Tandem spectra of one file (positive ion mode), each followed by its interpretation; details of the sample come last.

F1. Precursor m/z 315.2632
# abundant (20-100%)
212.201 [C13H26NO+], 315.266 [precursor]
# less abundant (5-20%)
95.087 [C7H11+], 124.088, 135.113 [C5H15N2O2+], 149.060 [C9H9O2+], 152.114, 211.102, 212.151, 213.200, 230.084, 230.138, 251.172, 255.158, 275.232 [C14H31N2O3+], 279.204, 279.228, 280.891, 282.197, 283.081, 297.198, 298.146
What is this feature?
[M+H]+ of C17H34N2O3; best candidate, uncertain: 2-[3-(decanoylamino)propyl-dimethylazaniumyl]acetate, CCCCCCCCCC(=O)NCCC[N+](C)(C)CC(=O)[O-]. A better scan would help confirm this. RT 4.0 min.
Chance of each structure for C17H34N2O3 [M+H]+: 2-[3-(decanoylamino)propyl-dimethylazaniumyl]acetate, CCCCCCCCCC(=O)NCCC[N+](C)(C)CC(=O)[O-] (62%) | not listed (38%)

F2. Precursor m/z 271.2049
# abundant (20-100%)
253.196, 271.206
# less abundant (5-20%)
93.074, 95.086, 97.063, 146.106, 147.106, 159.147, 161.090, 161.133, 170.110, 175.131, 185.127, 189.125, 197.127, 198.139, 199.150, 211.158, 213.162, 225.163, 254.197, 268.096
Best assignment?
Ion formula probably C19H27O+. RT 4.1 min.

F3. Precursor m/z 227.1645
# abundant (20-100%)
109.102 [C8H13+], 123.083, 127.112 [C8H15O+], 169.121 [C10H17O2+], 191.145 [C13H19O+], 209.153 [C13H21O2+], 210.158, 227.164 [precursor]
# less abundant (5-20%)
99.077, 119.075, 125.102, 126.088, 128.124, 149.063, 151.113 [C10H15O+], 153.094, 154.093, 163.113 [C11H15O+], 167.069, 173.130, 203.015, 209.087
Which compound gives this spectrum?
Ion C13H23O3+, likely [M+H]+ of C13H22O3; structure open. RT 3.0 min.

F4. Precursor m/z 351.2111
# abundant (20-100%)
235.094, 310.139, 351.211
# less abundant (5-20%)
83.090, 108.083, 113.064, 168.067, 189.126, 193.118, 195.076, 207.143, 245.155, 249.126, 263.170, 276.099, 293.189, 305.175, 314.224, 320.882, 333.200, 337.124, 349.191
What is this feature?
Mass differences fit H2O to 333.200. Low-mass fragments fit 108.083 C7H10N+. No confident formula. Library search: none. RT 3.4 min.

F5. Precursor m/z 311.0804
# abundant (20-100%)
311.082 [precursor]
# less abundant (5-20%)
108.044 [C6H6NO+], 156.012 [C6H6NO2S+], 156.079 [C11H10N+]
# low abundance (0-5%)
99.042, 110.061 [C6H8NO+], 125.107, 143.117, 155.070 [C8H11O3+], 157.013, 157.087 [C8H13O3+], 173.057 [C6H9N2O4+], 190.105, 193.151, 245.109, 246.110, 279.118, 288.133, 291.146, 305.701, 309.170, 309.209
Which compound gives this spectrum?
[M+H]+ of C12H14N4O4S; best candidate, uncertain: Sulfadimethoxine, COc1cc(NS(=O)(=O)c2ccc(N)cc2)nc(OC)n1. RT 3.4 min.
Chance of each structure for C12H14N4O4S [M+H]+: Sulfadimethoxine, COc1cc(NS(=O)(=O)c2ccc(N)cc2)nc(OC)n1 (57%) | Sulfadoxine, COc1ncnc(NS(=O)(=O)c2ccc(N)cc2)c1OC (13%) | sulphamoprine, COc1cc(OC)nc(NS(=O)(=O)c2ccc(N)cc2)n1 (7%) | COc1cc(NS(=O)(=O)c2ccc(N)cc2)nc(CO)n1 (in silico) (3%) | not listed (20%)

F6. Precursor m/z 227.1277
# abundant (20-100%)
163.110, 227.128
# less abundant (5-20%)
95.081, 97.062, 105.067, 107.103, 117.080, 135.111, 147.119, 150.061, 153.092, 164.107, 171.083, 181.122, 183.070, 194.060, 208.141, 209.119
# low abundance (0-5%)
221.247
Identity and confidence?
Ion formula probably C12H19O4+. RT 3.7 min.

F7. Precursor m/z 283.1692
# abundant (20-100%)
107.050 [C7H7O+], 189.125, 283.171 [precursor]
# less abundant (5-20%)
97.101 [C7H13+], 99.078, 105.071 [C8H9+], 124.037, 133.065 [C9H9O+], 147.080 [C10H11O+], 190.129, 239.081, 245.067, 251.124, 265.157 [C19H21O+], 267.194, 280.093, 280.967
# low abundance (0-5%)
146.005
Which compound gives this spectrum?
Ion C19H23O2+, likely [M+H]+ of C19H22O2; structure open. RT 4.4 min.

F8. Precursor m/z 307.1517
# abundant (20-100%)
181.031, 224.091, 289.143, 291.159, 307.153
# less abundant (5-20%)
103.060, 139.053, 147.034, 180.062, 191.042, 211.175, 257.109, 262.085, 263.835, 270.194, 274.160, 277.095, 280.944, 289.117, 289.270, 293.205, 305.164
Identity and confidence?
Ion formula probably C17H23O5+. A better scan would help confirm this. RT 3.1 min.

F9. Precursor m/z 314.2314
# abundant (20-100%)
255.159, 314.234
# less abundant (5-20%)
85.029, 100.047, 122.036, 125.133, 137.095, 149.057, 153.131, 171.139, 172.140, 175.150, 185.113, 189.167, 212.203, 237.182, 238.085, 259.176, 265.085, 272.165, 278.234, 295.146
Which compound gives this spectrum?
Ion formula C17H32NO4+; adduct and structure open. A better scan would help confirm this. RT 4.1 min.

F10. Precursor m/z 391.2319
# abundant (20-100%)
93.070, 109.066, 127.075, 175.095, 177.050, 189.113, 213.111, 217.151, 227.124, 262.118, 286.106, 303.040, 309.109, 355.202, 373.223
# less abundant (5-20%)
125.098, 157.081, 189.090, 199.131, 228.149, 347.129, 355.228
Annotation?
Ion formula C19H35O8+; adduct and structure open. A better scan would help confirm this. Some main peaks are unassigned, so the spectrum may be mixed. RT 3.9 min.

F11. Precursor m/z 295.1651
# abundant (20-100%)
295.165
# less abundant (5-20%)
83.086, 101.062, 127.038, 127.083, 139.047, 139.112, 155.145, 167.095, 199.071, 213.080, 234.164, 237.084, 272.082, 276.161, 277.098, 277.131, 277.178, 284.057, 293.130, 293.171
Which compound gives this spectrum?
Ion formula C15H23N2O4+; adduct and structure open. A better scan would help confirm this. RT 3.1 min.

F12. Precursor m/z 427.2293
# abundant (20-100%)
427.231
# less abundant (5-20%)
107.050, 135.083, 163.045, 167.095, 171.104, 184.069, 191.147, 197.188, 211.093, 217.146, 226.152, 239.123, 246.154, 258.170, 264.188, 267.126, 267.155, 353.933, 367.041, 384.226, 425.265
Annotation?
Ion formula C20H36NaO8+; adduct and structure open. This ion alone may not settle the call. RT 4.1 min.

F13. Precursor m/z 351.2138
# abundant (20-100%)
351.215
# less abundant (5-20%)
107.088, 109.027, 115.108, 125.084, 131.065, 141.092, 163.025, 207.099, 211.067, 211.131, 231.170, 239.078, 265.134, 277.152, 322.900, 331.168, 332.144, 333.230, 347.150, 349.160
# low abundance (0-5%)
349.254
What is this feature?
Ion formula probably C20H31O5+. A better scan would help confirm this. RT 3.7 min.

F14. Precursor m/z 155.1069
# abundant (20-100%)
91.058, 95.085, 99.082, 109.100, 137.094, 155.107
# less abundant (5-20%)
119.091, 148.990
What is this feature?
Ion formula C9H15O2+; adduct and structure open. A better scan would help confirm this. RT 3.8 min.

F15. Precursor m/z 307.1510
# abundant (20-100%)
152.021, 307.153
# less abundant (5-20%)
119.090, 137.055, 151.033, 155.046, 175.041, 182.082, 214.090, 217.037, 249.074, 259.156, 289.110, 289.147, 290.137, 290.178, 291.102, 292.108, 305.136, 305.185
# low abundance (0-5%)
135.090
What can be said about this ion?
Ion formula probably C17H23O5+. A better scan would help confirm this. RT 3.1 min.

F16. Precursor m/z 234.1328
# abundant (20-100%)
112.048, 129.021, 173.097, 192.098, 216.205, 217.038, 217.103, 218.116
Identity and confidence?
Ion formula probably C10H20NO5+. A better scan would help confirm this. RT 3.3 min.

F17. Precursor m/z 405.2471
# abundant (20-100%)
125.096 [C8H13O+], 189.113 [C9H17O4+], 217.142 [C11H21O4+], 227.129 [C12H19O4+], 245.138 [C12H21O5+], 369.226 [C20H33O6+], 387.237 [C20H35O7+]
# less abundant (5-20%)
97.101 [C7H13+], 121.068, 171.102 [C9H15O3+], 189.156, 196.071, 209.085, 218.151, 229.990, 235.141, 246.144, 251.125, 253.123, 313.205 [C17H29O5+], 370.229, 388.245
Identity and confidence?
Ion formula probably C20H37O8+. RT 4.1 min.

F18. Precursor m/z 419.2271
# abundant (20-100%)
111.080 [C7H11O+], 136.124, 155.074, 157.082, 171.041, 171.100 [C9H15O3+], 173.058 [C11H9O2+], 175.100, 213.113 [C11H17O4+], 227.130 [C12H19O4+], 228.134, 231.128, 245.138 [C12H21O5+], 255.126, 300.096, 384.214, 387.240, 401.219 [C20H33O8+], 402.220, 403.222
# less abundant (5-20%)
95.085 [C7H11+], 251.128
Identity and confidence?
Ion formula probably C20H35O9+. RT 4.1 min.

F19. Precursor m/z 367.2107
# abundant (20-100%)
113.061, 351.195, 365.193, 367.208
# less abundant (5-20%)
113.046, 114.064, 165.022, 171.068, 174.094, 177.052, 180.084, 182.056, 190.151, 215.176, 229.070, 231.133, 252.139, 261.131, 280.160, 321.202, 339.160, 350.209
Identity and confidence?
Ion formula probably C18H32NaO6+. This ion alone may not settle the call. RT 3.3 min.

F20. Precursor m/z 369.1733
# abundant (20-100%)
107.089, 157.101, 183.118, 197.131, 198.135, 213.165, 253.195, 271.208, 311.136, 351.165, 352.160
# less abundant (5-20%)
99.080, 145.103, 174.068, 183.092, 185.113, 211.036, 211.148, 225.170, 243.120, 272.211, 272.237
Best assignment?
Ion C19H29O5S+, likely [M+H]+ of C19H28O5S; structure open. RT 4.0 min.

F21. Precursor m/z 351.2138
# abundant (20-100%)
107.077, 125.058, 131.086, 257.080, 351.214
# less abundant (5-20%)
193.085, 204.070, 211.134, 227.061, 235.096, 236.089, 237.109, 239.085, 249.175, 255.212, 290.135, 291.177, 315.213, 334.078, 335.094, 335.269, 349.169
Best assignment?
Ion formula probably C20H31O5+. A better scan would help confirm this. RT 3.4 min.

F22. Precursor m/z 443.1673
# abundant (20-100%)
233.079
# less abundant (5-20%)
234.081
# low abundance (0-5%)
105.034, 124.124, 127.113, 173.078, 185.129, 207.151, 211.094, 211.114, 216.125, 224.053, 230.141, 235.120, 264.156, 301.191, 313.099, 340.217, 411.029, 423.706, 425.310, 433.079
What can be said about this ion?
Ion formula C22H28NaO8+; adduct and structure open. A better scan would help confirm this. RT 3.3 min.

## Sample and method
Sample origin: Homo sapiens
MS platform: maXis
Preparation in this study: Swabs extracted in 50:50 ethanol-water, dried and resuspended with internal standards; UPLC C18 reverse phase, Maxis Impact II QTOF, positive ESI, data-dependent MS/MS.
This injection: clinical group: healthy; material: skin swab, armpit; method: reverse phase C18, positive ESI, Maxis Impact II; time: Week 10
Dataset: Lululemon clothes study
Repository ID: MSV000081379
